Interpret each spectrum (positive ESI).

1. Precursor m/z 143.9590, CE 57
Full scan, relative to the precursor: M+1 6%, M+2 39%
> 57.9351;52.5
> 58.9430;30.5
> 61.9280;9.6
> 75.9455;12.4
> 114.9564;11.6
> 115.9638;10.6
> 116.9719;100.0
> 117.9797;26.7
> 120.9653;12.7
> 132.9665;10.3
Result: Reads as inorganic or metal-containing ion. (p = 0.80). RT 2.3 min.

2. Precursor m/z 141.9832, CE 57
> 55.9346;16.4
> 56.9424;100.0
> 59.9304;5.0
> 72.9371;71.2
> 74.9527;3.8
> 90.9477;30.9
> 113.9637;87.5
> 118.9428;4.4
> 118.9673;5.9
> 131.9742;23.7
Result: Reads as inorganic or metal-containing ion. (p = 0.80) The spectrum may be mixed. RT 2.3 min.

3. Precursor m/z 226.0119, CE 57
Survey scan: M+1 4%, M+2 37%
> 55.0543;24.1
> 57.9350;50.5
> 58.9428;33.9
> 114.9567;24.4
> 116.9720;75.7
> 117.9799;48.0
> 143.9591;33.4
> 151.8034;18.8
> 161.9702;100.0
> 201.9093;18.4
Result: Reads as inorganic or metal-containing ion. (p = 0.65). RT 2.4 min.

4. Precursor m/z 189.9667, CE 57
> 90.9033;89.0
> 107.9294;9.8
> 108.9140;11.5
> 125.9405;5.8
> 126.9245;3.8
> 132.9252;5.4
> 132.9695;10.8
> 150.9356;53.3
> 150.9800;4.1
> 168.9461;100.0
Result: Reads as inorganic or metal-containing ion. (p = 0.65). RT 2.7 min.

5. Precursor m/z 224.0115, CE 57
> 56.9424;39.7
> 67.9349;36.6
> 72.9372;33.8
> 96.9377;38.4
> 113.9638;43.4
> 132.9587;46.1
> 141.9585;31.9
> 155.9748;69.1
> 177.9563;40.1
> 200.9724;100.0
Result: Reads as inorganic or metal-containing ion. (p = 0.80) The spectrum may be mixed. RT 3.0 min.

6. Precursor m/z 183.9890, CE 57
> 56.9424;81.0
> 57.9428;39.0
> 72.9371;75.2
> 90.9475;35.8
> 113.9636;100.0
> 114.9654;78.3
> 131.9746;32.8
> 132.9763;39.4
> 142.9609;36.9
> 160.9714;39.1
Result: Reads as inorganic or metal-containing ion. (p = 0.80). RT 3.1 min.

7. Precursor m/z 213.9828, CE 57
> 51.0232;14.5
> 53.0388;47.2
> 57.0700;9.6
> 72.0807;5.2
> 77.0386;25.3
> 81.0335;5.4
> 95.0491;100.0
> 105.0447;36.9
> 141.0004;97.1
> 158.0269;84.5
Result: Formula: undetermined. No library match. The spectrum may be mixed. RT 3.2 min.

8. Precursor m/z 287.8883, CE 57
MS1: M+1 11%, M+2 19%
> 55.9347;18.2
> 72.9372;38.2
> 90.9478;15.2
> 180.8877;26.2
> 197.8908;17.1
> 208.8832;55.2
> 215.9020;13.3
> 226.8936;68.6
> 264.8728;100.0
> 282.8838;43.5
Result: Reads as inorganic or metal-containing ion. (p = 0.80). RT 3.2 min.

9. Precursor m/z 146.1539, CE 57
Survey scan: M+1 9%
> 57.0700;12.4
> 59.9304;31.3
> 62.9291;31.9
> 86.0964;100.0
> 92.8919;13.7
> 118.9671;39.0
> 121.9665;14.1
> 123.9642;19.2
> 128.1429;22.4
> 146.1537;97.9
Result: C8H20NO+; most likely C8H19NO as [M+H]+. No structure assigned. RT 3.2 min.

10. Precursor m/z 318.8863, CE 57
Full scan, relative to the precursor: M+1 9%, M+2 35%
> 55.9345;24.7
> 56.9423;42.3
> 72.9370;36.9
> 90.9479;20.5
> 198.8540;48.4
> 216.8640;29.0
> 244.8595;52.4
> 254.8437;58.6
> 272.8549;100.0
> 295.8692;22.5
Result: Reads as inorganic or metal-containing ion. (p = 0.80). RT 3.4 min.

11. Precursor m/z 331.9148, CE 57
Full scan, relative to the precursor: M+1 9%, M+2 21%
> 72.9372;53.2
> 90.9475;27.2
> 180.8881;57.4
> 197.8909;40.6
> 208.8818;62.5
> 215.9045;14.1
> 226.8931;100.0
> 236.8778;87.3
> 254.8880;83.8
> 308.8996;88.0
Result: Reads as inorganic or metal-containing ion. (p = 0.80). RT 3.5 min.

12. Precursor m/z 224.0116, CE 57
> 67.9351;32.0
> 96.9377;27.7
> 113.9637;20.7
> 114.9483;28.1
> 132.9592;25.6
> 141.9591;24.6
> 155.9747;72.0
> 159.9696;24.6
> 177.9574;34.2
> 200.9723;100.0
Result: Reads as inorganic or metal-containing ion. (p = 0.80) The spectrum may be mixed. RT 3.8 min.

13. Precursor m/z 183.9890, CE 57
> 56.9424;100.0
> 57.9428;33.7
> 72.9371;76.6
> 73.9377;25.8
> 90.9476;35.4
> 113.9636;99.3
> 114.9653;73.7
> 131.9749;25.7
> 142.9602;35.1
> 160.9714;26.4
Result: Reads as inorganic or metal-containing ion. (p = 0.80). RT 3.9 min.

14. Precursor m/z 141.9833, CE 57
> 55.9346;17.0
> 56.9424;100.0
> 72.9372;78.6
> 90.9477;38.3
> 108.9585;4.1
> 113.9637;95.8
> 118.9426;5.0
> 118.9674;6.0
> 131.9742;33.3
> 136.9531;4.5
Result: Reads as inorganic or metal-containing ion. (p = 0.80) The spectrum may be mixed. RT 4.4 min.

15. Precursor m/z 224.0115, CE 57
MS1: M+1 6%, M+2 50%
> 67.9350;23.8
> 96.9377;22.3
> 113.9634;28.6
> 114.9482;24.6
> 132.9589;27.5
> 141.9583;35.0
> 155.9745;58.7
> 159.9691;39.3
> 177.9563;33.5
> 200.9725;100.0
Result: Reads as inorganic or metal-containing ion. (p = 0.80). RT 4.6 min.

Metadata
MS platform: Thermo Q Exactive HF hybrid Orbitrap
Run type: blank
Data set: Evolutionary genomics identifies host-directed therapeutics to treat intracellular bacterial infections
